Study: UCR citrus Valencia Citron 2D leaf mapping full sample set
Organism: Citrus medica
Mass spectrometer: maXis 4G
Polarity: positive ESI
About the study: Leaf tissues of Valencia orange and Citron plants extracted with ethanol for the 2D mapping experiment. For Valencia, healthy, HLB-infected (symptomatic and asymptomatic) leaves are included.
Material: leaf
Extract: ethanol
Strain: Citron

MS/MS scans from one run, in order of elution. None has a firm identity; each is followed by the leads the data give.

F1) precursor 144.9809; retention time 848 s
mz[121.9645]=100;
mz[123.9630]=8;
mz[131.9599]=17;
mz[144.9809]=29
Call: Likely inorganic or metal-containing ion.

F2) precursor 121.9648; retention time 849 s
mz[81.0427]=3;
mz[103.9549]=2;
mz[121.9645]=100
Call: Likely inorganic or metal-containing ion. This scan alone may not settle the call.

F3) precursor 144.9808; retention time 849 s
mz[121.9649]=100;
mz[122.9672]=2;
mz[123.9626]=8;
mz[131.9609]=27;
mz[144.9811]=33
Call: Likely inorganic or metal-containing ion.

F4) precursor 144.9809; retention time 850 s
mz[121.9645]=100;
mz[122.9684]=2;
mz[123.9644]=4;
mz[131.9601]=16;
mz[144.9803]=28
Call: Likely inorganic or metal-containing ion.

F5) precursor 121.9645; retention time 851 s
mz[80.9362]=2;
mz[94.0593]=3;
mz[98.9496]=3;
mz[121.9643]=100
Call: Likely inorganic or metal-containing ion. This scan alone may not settle the call.

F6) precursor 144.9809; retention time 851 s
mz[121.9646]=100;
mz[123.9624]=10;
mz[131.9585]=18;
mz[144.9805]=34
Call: Likely inorganic or metal-containing ion.

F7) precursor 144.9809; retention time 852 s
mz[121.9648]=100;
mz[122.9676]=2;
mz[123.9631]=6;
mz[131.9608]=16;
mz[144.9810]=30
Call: Likely inorganic or metal-containing ion.

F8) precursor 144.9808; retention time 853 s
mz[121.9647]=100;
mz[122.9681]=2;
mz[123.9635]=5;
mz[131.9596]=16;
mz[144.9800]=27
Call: Likely inorganic or metal-containing ion.

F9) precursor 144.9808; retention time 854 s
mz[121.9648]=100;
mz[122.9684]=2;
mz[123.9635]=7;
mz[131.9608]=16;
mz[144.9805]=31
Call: Likely inorganic or metal-containing ion.

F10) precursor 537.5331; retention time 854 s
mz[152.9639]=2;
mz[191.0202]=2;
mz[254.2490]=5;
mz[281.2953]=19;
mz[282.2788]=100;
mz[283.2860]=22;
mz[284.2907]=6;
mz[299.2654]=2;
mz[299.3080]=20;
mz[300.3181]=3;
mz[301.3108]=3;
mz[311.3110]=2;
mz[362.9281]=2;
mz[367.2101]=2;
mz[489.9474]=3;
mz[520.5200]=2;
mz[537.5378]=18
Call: [M+H]+ of C34H68N2O2; a weak lead is N-[2-(hexadecanoylamino)ethyl]hexadecanamide, CCCCCCCCCCCCCCCC(=O)NCCNC(=O)CCCCCCCCCCCCCCC or something close to it. Class: Fatty Acyls. This scan alone may not settle the call.
Candidates for C34H68N2O2 [M+H]+, with the chance of each: N-[2-(hexadecanoylamino)ethyl]hexadecanamide, CCCCCCCCCCCCCCCC(=O)NCCNC(=O)CCCCCCCCCCCCCCC: 59%; something else: 41%
Fragment ions: m/z 254.2490 C16H32NO+; m/z 281.2953 C18H37N2+; m/z 282.2788 C18H36NO+; m/z 537.5378 precursor

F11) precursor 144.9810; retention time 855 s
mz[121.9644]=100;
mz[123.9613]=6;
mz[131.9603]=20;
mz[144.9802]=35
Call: Likely inorganic or metal-containing ion.

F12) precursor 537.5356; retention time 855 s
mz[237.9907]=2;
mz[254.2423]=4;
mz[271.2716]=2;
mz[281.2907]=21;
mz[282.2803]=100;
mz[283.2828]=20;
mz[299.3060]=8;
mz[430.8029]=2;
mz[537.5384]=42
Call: [M+H]+ of C34H68N2O2; a weak lead is N-[2-(hexadecanoylamino)ethyl]hexadecanamide, CCCCCCCCCCCCCCCC(=O)NCCNC(=O)CCCCCCCCCCCCCCC or something close to it. Class: Fatty Acyls. This scan alone may not settle the call.
Candidates for C34H68N2O2 [M+H]+, with the chance of each: N-[2-(hexadecanoylamino)ethyl]hexadecanamide, CCCCCCCCCCCCCCCC(=O)NCCNC(=O)CCCCCCCCCCCCCCC: 59%; something else: 41%
Fragment ions: m/z 282.2803 C18H36NO+; m/z 299.3060 C18H39N2O+; m/z 537.5384 precursor

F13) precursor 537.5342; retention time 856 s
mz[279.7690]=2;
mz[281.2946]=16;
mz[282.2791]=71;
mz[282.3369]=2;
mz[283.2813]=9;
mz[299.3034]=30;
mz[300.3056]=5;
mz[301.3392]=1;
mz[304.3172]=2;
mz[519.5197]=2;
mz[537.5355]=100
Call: [M+H]+ of C34H68N2O2; a weak lead is N-[2-(hexadecanoylamino)ethyl]hexadecanamide, CCCCCCCCCCCCCCCC(=O)NCCNC(=O)CCCCCCCCCCCCCCC or something close to it. Class: Fatty Acyls.
Candidates for C34H68N2O2 [M+H]+, with the chance of each: N-[2-(hexadecanoylamino)ethyl]hexadecanamide, CCCCCCCCCCCCCCCC(=O)NCCNC(=O)CCCCCCCCCCCCCCC: 66%; something else: 34%
Fragment ions: m/z 281.2946 C18H37N2+; m/z 282.2791 C18H36NO+; m/z 299.3034 C18H39N2O+; m/z 537.5355 precursor

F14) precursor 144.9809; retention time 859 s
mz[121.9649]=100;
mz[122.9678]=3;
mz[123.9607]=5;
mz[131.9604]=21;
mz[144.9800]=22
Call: Likely inorganic or metal-containing ion.

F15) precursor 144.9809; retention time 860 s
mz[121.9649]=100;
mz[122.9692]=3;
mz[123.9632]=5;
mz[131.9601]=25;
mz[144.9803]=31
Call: Likely inorganic or metal-containing ion.
